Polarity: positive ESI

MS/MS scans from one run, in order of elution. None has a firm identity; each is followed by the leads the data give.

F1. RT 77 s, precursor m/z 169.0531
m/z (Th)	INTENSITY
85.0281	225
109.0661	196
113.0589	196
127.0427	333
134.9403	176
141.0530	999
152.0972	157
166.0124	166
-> Precursor loses C2H2O to 127.0427.

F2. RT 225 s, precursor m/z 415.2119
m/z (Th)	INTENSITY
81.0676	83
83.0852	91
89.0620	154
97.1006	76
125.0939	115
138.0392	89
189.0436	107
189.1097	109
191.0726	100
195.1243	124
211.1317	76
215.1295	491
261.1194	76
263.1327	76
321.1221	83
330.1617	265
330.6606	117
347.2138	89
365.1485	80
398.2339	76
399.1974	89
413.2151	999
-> Small ions: 97.1006 C7H13+, 83.0852 C6H11+.

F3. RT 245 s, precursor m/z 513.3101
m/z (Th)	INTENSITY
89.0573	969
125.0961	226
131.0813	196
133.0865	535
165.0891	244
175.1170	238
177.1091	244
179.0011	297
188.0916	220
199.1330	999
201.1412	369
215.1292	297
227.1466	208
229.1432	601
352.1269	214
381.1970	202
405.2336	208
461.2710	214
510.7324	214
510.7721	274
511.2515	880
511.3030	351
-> Small ions: 131.0813 C5H11N2O2+, 125.0961 C8H13O+.

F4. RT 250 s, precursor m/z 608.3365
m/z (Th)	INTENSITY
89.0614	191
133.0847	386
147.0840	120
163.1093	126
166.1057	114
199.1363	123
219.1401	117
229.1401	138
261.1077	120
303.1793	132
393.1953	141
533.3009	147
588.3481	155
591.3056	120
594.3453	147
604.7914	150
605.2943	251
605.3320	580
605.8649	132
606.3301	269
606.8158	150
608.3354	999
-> Precursor loses NH3 to 591.3056, C2H5NO2 to 533.3009.

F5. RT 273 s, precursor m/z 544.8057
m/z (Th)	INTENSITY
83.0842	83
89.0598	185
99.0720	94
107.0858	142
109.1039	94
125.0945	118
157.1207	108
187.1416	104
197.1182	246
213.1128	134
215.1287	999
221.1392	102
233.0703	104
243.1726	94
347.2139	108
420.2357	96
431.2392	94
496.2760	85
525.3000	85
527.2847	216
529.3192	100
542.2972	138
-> Small ions: 107.0858 C8H11+, 89.0598 C4H9O2+. Often a marker: 89.0598 (polyethylene glycol unit); isomers are possible.

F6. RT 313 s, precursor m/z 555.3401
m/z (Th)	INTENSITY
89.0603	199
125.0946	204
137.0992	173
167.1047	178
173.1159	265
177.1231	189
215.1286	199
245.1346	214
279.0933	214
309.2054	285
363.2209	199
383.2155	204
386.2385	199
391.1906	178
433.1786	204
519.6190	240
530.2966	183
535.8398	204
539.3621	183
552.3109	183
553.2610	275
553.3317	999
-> Unknown.

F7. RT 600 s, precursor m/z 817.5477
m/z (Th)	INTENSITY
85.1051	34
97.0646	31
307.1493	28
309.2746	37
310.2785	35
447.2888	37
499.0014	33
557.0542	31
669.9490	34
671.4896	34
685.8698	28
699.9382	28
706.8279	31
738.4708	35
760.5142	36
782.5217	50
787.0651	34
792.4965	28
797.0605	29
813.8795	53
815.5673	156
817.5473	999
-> Precursor loses C6H10O4 to 671.4896. Small ions: 97.0646 C6H9O+.
